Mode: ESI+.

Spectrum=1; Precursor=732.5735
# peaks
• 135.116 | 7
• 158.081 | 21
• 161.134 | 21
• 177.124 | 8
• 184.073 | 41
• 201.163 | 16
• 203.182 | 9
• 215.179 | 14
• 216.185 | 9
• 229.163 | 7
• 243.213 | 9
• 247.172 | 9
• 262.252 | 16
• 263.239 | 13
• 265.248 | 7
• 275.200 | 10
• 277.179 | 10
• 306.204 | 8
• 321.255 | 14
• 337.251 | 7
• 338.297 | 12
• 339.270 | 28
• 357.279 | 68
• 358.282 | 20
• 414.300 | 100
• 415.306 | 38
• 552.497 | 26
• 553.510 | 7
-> By mass alone: 158.081 C7H12NO3+, 135.116 C10H15+. Formula: undetermined. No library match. It comes off at 805 s.

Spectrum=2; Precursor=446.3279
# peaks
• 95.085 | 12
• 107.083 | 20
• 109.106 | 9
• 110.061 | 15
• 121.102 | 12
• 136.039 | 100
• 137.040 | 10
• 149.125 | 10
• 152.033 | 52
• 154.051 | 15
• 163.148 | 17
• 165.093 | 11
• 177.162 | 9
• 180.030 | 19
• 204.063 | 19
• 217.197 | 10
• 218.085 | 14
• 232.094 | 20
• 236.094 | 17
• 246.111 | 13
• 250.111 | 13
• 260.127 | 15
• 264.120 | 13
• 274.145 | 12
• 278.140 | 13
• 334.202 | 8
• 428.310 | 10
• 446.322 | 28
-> Tentative composition C27H44NO4+. It comes off at 770 s.
Candidates for C27H40O4 [M+NH4]+, with the chance of each: CC(=O)OC1CC2C3(C)CCCC(C)(C)C3CCC2(C)C2CC=C(C=O)C(C=O)C12C: 10%; none of these: 90%
Annotated peaks: 95.085 C7H11+; 110.061 C6H8NO+; 121.102 C9H13+; 136.039 C7H6NO2+; 152.033 C7H6NO3+; 154.051 C7H8NO3+; 163.148 C12H19+; 274.145 C16H20NO3+; 278.140 C15H20NO4+; 334.202 C19H28NO4+; 446.322 C27H44NO4+ precursor

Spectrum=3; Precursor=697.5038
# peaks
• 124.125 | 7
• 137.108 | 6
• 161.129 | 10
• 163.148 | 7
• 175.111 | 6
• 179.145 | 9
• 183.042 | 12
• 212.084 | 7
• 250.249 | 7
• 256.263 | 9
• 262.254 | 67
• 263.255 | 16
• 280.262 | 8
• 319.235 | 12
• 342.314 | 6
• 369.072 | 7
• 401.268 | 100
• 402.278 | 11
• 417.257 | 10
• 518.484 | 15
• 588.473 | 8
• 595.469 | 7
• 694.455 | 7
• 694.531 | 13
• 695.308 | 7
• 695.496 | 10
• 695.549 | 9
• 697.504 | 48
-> By mass alone: 163.148 C12H19+, 161.129 C7H17N2O2+. Formula: undetermined. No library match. It comes off at 882 s.

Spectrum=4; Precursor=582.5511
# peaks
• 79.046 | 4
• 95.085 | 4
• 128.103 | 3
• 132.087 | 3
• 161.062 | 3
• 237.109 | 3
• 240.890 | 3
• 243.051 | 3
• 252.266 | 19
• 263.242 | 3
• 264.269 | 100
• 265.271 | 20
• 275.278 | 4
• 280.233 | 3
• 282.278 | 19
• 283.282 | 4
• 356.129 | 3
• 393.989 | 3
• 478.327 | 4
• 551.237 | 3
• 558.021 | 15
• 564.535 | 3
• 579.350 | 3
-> Likely the lipid Cer 36:1;O3 (C36H71NO4, [M+H]+). This scan alone may not settle the call. It comes off at 894 s.
Annotated peaks: 264.269 C18H34N+; 282.278 C18H36NO+

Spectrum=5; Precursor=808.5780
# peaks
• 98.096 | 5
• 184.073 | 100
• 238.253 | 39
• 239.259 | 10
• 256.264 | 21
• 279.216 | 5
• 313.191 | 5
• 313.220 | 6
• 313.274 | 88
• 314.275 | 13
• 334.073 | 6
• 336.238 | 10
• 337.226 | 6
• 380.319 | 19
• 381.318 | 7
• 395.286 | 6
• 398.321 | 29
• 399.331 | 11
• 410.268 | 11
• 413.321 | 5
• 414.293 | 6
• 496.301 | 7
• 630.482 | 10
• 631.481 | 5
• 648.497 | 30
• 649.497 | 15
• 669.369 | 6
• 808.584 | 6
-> Tentative composition C42H83NO11P+. It comes off at 816 s.
Annotated peaks: 98.096 C6H12N+; 184.073 C5H15NO4P+; 238.253 C16H32N+; 256.264 C16H34NO+; 279.216 C14H31O5+; 313.191 C17H30O3P+; 313.274 C19H37O3+; 336.238 C16H34NO6+; 413.321 C31H41+; 648.497 C35H71NO7P+; 649.497 C39H70O5P+

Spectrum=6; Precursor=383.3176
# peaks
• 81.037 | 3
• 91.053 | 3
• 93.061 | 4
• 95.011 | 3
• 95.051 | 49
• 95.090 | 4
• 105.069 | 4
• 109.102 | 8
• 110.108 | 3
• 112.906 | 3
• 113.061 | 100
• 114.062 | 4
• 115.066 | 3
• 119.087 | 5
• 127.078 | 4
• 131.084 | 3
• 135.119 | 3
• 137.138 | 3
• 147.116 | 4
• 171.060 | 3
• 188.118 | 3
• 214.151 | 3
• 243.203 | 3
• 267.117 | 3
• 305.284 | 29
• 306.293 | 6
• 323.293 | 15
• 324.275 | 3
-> By mass alone: 113.061 C6H9O2+, 109.102 C8H13+. Formula: undetermined. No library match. It comes off at 764 s.

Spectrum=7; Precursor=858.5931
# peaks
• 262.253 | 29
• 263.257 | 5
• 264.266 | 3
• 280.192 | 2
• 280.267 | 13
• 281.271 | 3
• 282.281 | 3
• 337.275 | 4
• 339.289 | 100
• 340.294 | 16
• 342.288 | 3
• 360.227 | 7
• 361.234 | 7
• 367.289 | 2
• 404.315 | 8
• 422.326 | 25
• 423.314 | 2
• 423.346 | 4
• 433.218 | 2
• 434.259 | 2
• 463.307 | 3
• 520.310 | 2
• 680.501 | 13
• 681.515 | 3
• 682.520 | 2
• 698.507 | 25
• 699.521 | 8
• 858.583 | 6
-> [M+H]+ of C46H84NO11P; a weak lead is CCCCCCCCC=CCCCCCCCC(=O)OCC(COP(=O)(O)OCCNC(=O)CCCC(=O)O)OC(=O)CCCCCCCC=CCCCCCCCC or something close to it. It comes off at 809 s.
Candidates for C46H84NO11P [M+H]+, with the chance of each: CCCCCCCCC=CCCCCCCCC(=O)OCC(COP(=O)(O)OCCNC(=O)CCCC(=O)O)OC(=O)CCCCCCCC=CCCCCCCCC: 60%; none of these: 40%
Annotated peaks: 262.253 C18H32N+; 337.275 C21H37O3+; 339.289 C21H39O3+; 404.315 C25H42NO3+; 422.326 C25H44NO4+; 680.501 C39H71NO6P+; 858.583 C46H85NO11P+ precursor

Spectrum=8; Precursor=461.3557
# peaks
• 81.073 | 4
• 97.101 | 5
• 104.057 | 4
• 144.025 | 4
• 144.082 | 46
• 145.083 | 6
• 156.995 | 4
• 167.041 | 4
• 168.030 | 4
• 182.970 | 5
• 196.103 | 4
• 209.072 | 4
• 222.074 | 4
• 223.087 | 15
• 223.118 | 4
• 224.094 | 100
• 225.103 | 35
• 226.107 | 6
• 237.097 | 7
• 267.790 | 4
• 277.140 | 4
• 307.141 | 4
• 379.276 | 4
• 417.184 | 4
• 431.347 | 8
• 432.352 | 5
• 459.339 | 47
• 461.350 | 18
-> Formula candidates: C31H45N2O+ (59% of fragment height). If right, neutral C31H44N2O, [M+H]+. Under C31H45N2O+: assigned ions: 225.103 C14H13N2O+, 223.087 C14H11N2O+, 209.072 C13H9N2O+, 144.082 C10H10N+, 97.101 C7H13+. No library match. It comes off at 768 s.

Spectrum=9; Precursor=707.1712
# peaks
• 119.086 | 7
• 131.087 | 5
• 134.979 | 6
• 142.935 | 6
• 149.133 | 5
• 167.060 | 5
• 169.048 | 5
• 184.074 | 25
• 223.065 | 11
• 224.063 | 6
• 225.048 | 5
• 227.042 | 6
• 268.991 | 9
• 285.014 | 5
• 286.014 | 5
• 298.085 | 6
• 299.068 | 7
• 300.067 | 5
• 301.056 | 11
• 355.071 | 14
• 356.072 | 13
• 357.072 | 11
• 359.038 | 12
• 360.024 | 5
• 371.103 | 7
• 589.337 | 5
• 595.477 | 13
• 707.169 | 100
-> By mass alone: 149.133 C11H17+, 119.086 C9H11+. Formula: undetermined. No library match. It comes off at 864 s.

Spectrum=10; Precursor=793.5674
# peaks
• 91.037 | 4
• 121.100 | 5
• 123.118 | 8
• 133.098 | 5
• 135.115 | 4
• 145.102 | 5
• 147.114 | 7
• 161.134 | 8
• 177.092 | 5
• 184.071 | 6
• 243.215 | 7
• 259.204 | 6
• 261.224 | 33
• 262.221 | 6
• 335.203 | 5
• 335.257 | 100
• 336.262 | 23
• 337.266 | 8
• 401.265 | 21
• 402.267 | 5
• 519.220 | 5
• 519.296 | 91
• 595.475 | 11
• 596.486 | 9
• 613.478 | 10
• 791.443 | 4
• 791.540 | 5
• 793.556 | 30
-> By mass alone: 123.118 C9H15+, 121.100 C9H13+. Formula: undetermined. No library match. It comes off at 878 s.

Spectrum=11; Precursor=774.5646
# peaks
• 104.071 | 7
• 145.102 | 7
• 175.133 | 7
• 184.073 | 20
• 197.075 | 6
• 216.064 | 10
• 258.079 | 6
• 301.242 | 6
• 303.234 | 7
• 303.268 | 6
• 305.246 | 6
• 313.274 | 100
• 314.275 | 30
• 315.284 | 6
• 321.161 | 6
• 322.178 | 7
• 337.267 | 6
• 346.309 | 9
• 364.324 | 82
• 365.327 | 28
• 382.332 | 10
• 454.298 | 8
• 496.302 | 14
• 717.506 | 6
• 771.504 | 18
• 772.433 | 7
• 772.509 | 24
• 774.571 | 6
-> Tentative composition C42H81NO9P+. This scan alone may not settle the call. It comes off at 877 s.
Annotated peaks: 175.133 C9H19O3+; 184.073 C5H15NO4P+; 216.064 C5H15NO6P+; 303.234 C20H31O2+; 303.268 C21H35O+; 305.246 C20H33O2+; 313.274 C19H37O3+; 321.161 C18H26O3P+; 322.178 C14H29NO5P+; 382.332 C23H44NO3+; 496.302 C23H47NO8P+; 717.506 C39H74O9P+; 774.571 C42H81NO9P+ precursor

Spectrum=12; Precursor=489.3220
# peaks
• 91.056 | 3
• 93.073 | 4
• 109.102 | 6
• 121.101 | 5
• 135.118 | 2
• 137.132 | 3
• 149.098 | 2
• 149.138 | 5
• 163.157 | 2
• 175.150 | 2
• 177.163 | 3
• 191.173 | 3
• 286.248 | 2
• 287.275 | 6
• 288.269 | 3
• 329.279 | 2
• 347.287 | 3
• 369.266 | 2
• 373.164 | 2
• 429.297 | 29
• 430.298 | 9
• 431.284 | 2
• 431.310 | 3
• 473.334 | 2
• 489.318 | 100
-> Tentative composition C27H46NaO6+. It comes off at 795 s.
Annotated peaks: 109.102 C8H13+; 121.101 C9H13+; 137.132 C10H17+; 287.275 C21H35+; 369.266 C21H37O5+; 429.297 C25H42NaO4+; 489.318 C27H46NaO6+ precursor

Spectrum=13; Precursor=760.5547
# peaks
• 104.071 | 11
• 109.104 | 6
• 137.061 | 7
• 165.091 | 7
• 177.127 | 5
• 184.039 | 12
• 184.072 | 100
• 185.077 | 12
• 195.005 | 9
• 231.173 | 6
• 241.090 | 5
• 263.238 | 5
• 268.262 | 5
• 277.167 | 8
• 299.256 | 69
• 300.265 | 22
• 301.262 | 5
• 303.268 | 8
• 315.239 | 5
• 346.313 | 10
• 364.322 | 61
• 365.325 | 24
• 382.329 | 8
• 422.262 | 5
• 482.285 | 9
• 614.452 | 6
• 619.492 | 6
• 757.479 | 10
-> Tentative composition C41H79NO9P+. Class: Glycerophospholipids. It comes off at 840 s.
Annotated peaks: 104.071 C4H10NO2+; 165.091 C10H13O2+; 177.127 C12H17O+; 184.039 C11H6NO2+; 184.072 C9H12O4+•; 195.005 C5H8O6P+; 263.238 C18H31O+; 268.262 C17H34NO+; 303.268 C21H35O+; 364.322 C23H42NO2+; 619.492 C38H67O6+

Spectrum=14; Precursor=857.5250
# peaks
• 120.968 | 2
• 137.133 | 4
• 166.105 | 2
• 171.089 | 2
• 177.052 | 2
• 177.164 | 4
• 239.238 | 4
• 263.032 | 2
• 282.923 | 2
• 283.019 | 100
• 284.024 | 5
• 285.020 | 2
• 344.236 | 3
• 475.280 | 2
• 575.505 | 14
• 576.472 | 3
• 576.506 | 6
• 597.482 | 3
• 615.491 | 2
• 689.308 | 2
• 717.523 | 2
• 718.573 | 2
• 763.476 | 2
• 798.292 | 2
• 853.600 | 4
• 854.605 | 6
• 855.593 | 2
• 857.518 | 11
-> Likely the lipid PI 34:2 (C43H79O13P, [M+Na]+). It comes off at 845 s.
Annotated peaks: 283.019 C6H13NaO9P+; 575.505 C37H67O4+; 857.518 C43H79NaO13P+ precursor

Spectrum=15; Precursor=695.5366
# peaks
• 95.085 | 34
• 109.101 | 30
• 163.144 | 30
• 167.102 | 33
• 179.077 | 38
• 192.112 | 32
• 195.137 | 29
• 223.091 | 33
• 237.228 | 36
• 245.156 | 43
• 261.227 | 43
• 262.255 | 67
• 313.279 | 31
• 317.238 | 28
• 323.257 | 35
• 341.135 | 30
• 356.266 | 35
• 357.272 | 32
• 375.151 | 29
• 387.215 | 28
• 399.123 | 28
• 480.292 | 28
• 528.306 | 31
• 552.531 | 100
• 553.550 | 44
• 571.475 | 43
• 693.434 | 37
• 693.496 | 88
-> By mass alone: 163.144 C7H19N2O2+, 109.101 C8H13+, 95.085 C7H11+. Formula: undetermined. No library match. It comes off at 873 s.

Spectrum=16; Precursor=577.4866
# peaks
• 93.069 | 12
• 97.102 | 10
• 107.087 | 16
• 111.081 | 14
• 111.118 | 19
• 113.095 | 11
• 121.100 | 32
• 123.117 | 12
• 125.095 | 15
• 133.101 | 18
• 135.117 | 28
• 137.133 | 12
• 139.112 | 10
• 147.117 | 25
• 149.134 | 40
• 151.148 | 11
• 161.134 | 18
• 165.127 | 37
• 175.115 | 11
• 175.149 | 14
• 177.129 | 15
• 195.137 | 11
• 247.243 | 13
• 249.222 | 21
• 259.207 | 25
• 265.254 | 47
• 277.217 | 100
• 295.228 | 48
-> Tentative composition C36H65O5+. It comes off at 839 s.
Annotated peaks: 93.069 C7H9+; 107.087 C8H11+; 111.081 C7H11O+; 123.117 C9H15+; 133.101 C10H13+; 135.117 C10H15+; 137.133 C10H17+; 139.112 C9H15O+; 147.117 C11H15+; 151.148 C11H19+; 165.127 C11H17O+; 195.137 C12H19O2+; 247.243 C18H31+; 249.222 C17H29O+; 259.207 C18H27O+; 265.254 C18H33O+; 277.217 C18H29O2+; 295.228 C18H31O3+

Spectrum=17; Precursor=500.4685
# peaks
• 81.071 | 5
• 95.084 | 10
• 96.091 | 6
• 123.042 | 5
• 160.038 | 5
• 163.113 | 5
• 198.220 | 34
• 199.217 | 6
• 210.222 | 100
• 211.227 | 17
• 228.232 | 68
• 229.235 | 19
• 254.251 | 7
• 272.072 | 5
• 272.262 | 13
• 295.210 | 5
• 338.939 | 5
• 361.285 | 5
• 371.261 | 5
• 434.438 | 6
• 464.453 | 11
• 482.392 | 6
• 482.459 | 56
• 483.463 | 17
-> Likely the lipid Cer 30:0;O3 (C30H61NO4, [M+H]+). It comes off at 871 s.
Annotated peaks: 210.222 C14H28N+; 228.232 C14H30NO+; 434.438 C29H56NO+; 482.459 C30H60NO3+

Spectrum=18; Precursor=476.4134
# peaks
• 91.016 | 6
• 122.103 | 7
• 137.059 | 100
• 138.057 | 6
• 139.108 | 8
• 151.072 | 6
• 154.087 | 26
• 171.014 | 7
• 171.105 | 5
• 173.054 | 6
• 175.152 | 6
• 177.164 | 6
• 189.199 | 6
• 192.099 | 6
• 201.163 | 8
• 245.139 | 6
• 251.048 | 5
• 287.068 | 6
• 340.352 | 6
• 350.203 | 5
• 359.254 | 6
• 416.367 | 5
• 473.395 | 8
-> C30H54NO3+; most likely C30H53NO3 as [M+H]+. No structure assigned. It comes off at 860 s.
Annotated peaks: 137.059 C8H9O2+; 154.087 C8H12NO2+; 177.164 C13H21+; 201.163 C15H21+

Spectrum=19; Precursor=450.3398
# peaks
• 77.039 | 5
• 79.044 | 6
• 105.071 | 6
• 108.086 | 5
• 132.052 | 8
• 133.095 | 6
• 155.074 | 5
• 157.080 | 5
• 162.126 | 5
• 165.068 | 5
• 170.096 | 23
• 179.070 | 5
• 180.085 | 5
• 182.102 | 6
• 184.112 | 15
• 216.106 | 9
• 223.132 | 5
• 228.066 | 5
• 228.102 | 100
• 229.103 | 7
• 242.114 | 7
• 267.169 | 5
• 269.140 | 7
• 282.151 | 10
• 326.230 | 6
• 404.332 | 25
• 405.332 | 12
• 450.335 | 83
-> Neutral losses: CH2O2 to 404.332. By mass alone: 170.096 C12H12N+. Formula: undetermined. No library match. It comes off at 813 s.

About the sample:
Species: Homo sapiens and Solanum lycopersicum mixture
Instrument: maXis
Extract: 70/30 methanol/water, SPE Oasis HLB
Serum percent: 0
Material: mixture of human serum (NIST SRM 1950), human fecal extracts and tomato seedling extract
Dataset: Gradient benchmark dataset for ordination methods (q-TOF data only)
